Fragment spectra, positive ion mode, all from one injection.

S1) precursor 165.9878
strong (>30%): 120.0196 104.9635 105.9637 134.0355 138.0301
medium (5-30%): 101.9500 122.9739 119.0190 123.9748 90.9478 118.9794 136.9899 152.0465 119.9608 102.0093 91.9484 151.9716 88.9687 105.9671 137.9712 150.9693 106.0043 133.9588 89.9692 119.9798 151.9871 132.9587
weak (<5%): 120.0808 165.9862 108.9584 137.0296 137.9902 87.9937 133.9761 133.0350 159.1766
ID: Reads as inorganic or metal-containing ion. RT = 1507 s

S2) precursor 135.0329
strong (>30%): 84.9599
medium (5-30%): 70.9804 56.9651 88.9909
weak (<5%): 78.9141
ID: Probably not a sample metabolite as such: calcium adduct ion, CaC3H11O3+. A better scan would help confirm this. RT = 1507 s

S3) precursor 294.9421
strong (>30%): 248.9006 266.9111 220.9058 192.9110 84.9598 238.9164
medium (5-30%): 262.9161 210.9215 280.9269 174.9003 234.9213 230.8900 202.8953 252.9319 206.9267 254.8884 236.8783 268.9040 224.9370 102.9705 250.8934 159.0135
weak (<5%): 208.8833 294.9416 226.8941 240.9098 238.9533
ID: Reads as inorganic or metal-containing ion. RT = 1507 s

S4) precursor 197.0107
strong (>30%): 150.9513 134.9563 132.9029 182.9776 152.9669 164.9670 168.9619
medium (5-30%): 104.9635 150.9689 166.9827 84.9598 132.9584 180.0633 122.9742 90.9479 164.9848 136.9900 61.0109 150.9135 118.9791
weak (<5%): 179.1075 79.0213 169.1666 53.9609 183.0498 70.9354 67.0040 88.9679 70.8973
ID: Reads as inorganic or metal-containing ion. RT = 1508 s

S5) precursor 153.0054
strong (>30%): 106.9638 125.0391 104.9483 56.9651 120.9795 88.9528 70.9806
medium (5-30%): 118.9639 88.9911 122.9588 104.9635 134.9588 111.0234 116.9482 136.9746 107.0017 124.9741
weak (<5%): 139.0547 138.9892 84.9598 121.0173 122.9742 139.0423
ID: Reads as inorganic or metal-containing ion. RT = 1508 s

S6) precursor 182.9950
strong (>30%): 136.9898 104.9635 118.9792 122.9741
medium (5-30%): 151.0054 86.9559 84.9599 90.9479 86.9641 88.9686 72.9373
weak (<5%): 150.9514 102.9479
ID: Reads as inorganic or metal-containing ion. RT = 1509 s

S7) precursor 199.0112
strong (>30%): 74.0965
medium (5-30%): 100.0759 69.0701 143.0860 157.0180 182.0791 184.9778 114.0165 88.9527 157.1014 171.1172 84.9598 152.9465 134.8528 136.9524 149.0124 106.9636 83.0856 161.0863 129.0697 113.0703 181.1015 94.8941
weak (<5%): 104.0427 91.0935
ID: Reads as inorganic or metal-containing ion. A better scan would help confirm this. RT = 1510 s

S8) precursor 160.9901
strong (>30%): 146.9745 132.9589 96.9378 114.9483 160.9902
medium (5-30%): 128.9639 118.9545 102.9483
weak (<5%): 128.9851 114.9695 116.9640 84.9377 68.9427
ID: Reads as inorganic or metal-containing ion. RT = 1510 s

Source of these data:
Acquired on: Q Exactive HF
Method: LC-HRMS Q Exactive HF, positive mode
Setting: river, Luxembourg monitoring
Material: river surface water
Extract: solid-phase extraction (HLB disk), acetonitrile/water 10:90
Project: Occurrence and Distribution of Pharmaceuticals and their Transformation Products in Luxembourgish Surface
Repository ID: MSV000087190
